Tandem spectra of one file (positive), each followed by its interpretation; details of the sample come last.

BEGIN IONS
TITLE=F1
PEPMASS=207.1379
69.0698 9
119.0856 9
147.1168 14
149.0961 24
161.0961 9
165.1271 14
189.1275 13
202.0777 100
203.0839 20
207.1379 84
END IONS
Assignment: C13H19O2+; most likely C13H18O2 as [M+H]+. No structure assigned. Retention time: 295 s.

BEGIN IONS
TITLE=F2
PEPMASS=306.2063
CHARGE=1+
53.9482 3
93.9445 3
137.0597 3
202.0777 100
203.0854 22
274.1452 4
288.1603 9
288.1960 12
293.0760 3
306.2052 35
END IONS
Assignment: Ion formula probably C18H28NO3+. Much of the strong signal is not assigned to this ion. Retention time: 293 s.

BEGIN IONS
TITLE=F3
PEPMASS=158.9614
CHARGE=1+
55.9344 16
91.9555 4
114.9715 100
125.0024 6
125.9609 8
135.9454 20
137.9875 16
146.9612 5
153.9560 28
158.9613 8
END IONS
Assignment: Likely inorganic or metal-containing ion. Confidence 0.80. Retention time: 293 s.

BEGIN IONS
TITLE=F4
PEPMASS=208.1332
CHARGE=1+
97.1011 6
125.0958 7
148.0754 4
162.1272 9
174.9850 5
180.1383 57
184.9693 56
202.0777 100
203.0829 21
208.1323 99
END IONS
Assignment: The ion is C12H18NO2+. Another ion of the same compound would help confirm this. Retention time: 293 s.

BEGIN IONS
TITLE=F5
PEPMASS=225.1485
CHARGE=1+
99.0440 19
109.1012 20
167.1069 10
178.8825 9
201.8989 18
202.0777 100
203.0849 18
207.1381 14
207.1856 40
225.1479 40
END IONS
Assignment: C13H21O3+; most likely C13H20O3 as [M+H]+. No structure assigned. Much of the strong signal is not assigned to this ion. Retention time: 297 s.

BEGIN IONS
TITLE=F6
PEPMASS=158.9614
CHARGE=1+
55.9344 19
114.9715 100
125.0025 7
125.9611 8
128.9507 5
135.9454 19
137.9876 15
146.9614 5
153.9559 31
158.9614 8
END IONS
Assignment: Likely inorganic or metal-containing ion. Confidence 0.80. Retention time: 287 s.

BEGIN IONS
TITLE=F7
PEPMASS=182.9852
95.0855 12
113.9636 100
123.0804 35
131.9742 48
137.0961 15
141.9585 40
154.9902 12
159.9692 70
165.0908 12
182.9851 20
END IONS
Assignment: Neutral losses: CO to 154.9902. Formula: undetermined. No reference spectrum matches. Retention time: 296 s.

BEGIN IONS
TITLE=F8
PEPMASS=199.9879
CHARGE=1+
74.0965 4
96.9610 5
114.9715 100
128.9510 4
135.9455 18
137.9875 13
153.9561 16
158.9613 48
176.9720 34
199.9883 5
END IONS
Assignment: Likely inorganic or metal-containing ion. Confidence 0.80. Retention time: 293 s.

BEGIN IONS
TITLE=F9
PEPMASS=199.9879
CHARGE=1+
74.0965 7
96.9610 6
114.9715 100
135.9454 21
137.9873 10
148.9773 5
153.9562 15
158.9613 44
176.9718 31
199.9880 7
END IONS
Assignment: Likely inorganic or metal-containing ion. Confidence 0.80. Retention time: 287 s.

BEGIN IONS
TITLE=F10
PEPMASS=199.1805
74.0964 100 C4H12N+
100.0757 37 C5H10NO+
106.9918 14
125.0025 29
139.0755 8
158.0030 23
176.0135 22
181.0857 8
181.1124 8
199.1805 96 C11H23N2O+ (precursor)
END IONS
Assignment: [M+H]+ of C11H22N2O; a weak lead is 3-cyclohexyl-1,1-diethylurea, CCN(CC)C(=O)NC1CCCCC1 or something close to it. Likely class: Organic carbonic acids and derivatives. Confidence 0.50. Retention time: 288 s.
Structure candidates for C11H22N2O [M+H]+, most likely first: 3-cyclohexyl-1,1-diethylurea, CCN(CC)C(=O)NC1CCCCC1 0.47; not listed 0.53

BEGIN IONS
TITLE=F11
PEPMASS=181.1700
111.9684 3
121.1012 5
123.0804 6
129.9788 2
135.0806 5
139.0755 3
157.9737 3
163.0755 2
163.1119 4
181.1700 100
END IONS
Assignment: The ion is C11H21N2+. Another ion of the same compound would help confirm this. Retention time: 287 s.

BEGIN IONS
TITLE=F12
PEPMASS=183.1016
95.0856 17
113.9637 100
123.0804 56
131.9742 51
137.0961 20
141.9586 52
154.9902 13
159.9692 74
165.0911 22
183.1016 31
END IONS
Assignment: The ion is C10H15O3+. A better scan would help confirm this. Much of the strong signal is not assigned to this ion. Retention time: 294 s.

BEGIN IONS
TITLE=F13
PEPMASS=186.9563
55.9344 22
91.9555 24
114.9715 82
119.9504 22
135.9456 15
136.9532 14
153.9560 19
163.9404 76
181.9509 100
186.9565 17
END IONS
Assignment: Likely inorganic or metal-containing ion. Confidence 0.80. Retention time: 290 s.

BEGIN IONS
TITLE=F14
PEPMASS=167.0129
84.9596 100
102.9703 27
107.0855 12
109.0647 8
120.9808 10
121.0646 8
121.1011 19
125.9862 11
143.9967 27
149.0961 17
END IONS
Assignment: Likely inorganic or metal-containing ion. A better scan would help confirm this. Confidence 0.78. Retention time: 291 s.

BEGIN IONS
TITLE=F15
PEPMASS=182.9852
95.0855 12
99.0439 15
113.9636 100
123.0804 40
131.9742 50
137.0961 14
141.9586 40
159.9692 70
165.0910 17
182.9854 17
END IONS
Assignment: Formula: undetermined. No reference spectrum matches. Retention time: 290 s.

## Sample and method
Listed for the study as a whole: Synechococcus, environmental samples
Acquired on: Orbitrap Exploris 480
Study design: An interlaboratory ring trial of LC-MS/MS on dissolved organic matter (DOM) from seawater mixed with a Synechococcus algal extract at defined proportions. The design compares sample mixes of marine DOM and algal extract, with blanks and QC mixes, to test reproducibility across laboratories.
Material: algal extract only
Method: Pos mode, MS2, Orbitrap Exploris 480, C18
Project: DOM Interlab Ring Trial LCMS - Lab 26
Tags: LCMS, DOM, Algal, Interlab
